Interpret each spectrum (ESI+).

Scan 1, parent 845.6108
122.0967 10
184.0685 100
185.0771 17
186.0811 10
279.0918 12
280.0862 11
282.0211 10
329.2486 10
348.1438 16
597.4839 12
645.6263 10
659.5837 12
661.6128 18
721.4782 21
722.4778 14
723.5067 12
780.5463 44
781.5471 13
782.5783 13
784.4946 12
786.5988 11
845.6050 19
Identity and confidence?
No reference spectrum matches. Formula: undetermined. Elutes at 611 s.

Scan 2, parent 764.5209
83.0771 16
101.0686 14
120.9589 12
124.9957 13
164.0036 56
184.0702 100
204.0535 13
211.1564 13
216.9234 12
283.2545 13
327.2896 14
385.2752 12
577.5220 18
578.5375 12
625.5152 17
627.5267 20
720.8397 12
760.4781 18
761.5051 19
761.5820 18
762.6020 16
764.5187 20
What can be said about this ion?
Ion formula probably C43H75NO8P+. Elutes at 713 s.

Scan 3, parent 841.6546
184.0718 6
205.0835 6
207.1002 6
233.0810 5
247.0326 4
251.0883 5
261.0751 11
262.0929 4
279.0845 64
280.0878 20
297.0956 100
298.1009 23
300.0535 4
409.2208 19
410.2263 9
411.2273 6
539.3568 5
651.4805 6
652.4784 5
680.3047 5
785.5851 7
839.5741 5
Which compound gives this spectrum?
Ion formula probably C52H89O8+. Elutes at 780 s.
Assigned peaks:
785.5851 = C48H81O8+
651.4805 = C38H67O8+
539.3568 = C30H51O8+
409.2208 = C22H33O7+
297.0956 = C14H17O7+
279.0845 = C14H15O6+
261.0751 = C14H13O5+
251.0883 = C13H15O5+
233.0810 = C13H13O4+
207.1002 = C12H15O3+
205.0835 = C12H13O3+

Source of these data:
MS platform: maXis
Sample: run type: blank
Title: 3D WinCF Tubes
Accession: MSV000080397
